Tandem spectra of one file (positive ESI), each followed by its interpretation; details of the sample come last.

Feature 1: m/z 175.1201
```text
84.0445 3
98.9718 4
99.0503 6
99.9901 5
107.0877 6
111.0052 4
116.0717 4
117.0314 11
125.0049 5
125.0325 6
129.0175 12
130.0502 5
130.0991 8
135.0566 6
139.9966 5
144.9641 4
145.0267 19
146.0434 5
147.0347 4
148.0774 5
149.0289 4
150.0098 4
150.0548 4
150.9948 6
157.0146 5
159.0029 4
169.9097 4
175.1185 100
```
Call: Tentative composition C6H15N4O2+. A better scan would help confirm this. Observed at 0.5 min.

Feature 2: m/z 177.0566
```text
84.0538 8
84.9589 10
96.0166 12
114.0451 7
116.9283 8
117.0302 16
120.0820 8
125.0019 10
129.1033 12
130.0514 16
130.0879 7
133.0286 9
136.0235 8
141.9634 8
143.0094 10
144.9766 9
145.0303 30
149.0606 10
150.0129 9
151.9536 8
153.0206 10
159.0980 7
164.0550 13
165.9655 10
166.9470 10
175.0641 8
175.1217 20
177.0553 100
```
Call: Neutral losses: CH4O to 145.0303. No confident formula. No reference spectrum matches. Observed at 0.5 min.

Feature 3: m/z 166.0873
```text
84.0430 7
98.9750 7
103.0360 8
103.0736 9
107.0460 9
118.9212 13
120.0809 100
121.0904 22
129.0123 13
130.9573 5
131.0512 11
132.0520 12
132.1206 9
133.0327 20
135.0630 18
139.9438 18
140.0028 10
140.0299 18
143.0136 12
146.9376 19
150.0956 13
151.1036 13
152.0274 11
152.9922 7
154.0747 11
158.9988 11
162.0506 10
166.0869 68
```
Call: C9H12NO2+; most likely C9H11NO2 as [M+H]+. No structure assigned. Much of the strong signal is not assigned to this ion. Observed at 0.5 min.

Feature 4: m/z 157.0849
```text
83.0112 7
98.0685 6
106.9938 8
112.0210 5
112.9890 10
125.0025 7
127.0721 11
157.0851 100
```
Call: Tentative composition C6H14NaO3+. This spectrum alone may not be enough to confirm it. Observed at 1.1 min.

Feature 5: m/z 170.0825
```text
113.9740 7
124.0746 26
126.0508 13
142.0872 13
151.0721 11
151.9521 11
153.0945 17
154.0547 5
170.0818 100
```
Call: Tentative composition C8H12NO3+. Observed at 1.1 min.

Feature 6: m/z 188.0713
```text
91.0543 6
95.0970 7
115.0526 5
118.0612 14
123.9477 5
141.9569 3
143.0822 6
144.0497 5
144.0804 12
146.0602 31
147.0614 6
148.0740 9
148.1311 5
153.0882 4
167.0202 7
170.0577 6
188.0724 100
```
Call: The ion is C11H10NO2+. Observed at 1.3 min.

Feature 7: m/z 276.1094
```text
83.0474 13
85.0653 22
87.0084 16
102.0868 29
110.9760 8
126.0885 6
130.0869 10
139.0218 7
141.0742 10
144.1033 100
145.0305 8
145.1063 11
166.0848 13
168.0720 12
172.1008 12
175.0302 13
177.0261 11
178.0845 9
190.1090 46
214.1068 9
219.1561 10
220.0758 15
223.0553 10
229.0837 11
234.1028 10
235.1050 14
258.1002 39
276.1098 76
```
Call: C11H18NO7+; most likely C11H17NO7 as [M+H]+. No structure assigned. Class: Carboxylic acids and derivatives. A better scan would help confirm this. Confidence 0.85. Observed at 1.3 min.
Peak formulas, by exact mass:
m/z 85.0653 C5H9O+
m/z 87.0084 C3H3O3+
m/z 130.0869 C6H12NO2+
m/z 144.1033 C7H14NO2+
m/z 190.1090 C8H16NO4+
m/z 214.1068 C10H16NO4+
m/z 258.1002 C11H16NO6+
m/z 276.1098 precursor

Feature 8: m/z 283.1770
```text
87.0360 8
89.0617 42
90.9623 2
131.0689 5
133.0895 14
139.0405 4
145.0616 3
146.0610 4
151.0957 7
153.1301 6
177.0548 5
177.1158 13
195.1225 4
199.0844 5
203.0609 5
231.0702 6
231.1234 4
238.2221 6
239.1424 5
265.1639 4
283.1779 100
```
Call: C12H27O7+; most likely C12H26O7 as [M+H]+. No structure assigned. Observed at 1.5 min.

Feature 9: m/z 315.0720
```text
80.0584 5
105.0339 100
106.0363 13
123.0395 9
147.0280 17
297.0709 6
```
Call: [M+H]+ of C13H14O9; best candidate, uncertain: 2-benzoyloxy-3,4,5-trihydroxyhexanedioic acid, O=C(OC(C(=O)O)C(O)C(O)C(O)C(=O)O)c1ccccc1. A better scan would help confirm this. Confidence 0.59. Observed at 1.6 min.
Structure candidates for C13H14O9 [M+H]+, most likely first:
2-benzoyloxy-3,4,5-trihydroxyhexanedioic acid, O=C(OC(C(=O)O)C(O)C(O)C(O)C(=O)O)c1ccccc1: 0.59
not listed: 0.41
Peak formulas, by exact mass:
m/z 105.0339 C7H5O+

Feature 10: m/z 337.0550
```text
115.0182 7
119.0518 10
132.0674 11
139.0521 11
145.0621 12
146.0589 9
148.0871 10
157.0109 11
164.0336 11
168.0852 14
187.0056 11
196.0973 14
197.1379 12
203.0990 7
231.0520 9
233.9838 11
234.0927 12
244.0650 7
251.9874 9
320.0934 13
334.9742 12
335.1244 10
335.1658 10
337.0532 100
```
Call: Tentative composition C13H14NaO9+. Another ion of the same compound would help confirm this. Observed at 1.6 min.

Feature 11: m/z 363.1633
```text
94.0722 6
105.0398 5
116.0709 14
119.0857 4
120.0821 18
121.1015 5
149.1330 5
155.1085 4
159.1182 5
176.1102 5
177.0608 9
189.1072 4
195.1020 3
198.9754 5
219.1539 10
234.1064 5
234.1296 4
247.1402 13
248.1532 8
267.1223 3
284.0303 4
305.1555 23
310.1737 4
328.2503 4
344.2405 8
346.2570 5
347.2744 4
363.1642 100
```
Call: No confident formula. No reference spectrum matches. Observed at 1.7 min.

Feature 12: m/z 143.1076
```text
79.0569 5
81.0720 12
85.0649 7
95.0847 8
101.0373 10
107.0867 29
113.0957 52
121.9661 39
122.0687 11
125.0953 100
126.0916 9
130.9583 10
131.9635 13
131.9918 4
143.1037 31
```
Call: The ion is C8H15O2+. A better scan would help confirm this. Observed at 1.7 min.

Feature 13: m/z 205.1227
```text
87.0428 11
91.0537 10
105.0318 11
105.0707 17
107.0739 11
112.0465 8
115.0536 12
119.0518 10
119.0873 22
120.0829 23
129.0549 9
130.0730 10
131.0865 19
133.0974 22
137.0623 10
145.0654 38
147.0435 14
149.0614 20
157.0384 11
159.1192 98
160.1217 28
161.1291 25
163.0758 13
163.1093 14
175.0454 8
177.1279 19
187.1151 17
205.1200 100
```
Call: Neutral losses: CO to 177.1279, C3H6 to 163.0758, C4H8 to 149.0614. No confident formula. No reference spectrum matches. Observed at 1.8 min.

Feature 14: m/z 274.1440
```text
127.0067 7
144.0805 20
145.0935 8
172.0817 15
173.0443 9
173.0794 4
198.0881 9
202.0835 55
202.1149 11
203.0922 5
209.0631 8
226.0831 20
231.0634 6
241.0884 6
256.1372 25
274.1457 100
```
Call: Tentative composition C16H20NO3+. A better scan would help confirm this. Observed at 1.9 min.

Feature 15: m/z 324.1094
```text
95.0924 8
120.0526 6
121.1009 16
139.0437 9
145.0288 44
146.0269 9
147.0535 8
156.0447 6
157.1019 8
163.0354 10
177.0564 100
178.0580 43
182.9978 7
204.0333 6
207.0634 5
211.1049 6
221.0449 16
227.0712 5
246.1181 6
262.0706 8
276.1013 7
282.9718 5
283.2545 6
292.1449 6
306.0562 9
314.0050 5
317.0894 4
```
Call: Tentative composition C15H18NO7+. Confidence 0.53. Observed at 1.9 min.
Peak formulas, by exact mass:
m/z 121.1009 C9H13+
m/z 145.0288 C9H5O2+
m/z 156.0447 C10H6NO+
m/z 157.1019 C12H13+
m/z 177.0564 C10H9O3+
m/z 221.0449 C11H9O5+
m/z 227.0712 C14H11O3+
m/z 262.0706 C13H12NO5+

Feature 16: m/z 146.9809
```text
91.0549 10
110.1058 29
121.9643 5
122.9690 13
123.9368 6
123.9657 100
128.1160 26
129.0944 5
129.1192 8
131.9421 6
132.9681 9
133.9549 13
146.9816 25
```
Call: Reads as inorganic or metal-containing ion. Confidence 0.80. Observed at 1.9 min.

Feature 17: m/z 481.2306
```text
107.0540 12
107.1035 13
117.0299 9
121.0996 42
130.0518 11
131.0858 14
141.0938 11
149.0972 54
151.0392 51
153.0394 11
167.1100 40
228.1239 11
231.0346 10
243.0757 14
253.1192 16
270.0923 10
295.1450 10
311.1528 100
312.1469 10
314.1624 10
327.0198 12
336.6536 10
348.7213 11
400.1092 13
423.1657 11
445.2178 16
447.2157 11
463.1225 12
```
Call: No confident formula. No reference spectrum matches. Observed at 2.0 min.

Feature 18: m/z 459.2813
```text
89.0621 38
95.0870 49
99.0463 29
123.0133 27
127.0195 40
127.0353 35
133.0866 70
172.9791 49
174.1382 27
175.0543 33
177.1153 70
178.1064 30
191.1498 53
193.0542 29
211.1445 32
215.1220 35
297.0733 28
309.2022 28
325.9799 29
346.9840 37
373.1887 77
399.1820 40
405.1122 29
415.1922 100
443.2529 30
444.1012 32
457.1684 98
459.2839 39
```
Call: Tentative composition C20H43O11+. A better scan would help confirm this. Much of the strong signal is not assigned to this ion. Observed at 2.1 min.

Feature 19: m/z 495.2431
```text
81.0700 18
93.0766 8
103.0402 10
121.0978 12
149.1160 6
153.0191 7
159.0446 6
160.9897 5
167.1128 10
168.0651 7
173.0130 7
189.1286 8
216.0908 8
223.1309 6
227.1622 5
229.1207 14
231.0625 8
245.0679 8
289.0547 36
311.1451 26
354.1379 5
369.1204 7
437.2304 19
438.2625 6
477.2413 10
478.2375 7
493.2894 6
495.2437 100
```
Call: No confident formula. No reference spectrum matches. Observed at 2.1 min.

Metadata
Species: Citrus sinensis
Acquired on: maXis 4G
Sample: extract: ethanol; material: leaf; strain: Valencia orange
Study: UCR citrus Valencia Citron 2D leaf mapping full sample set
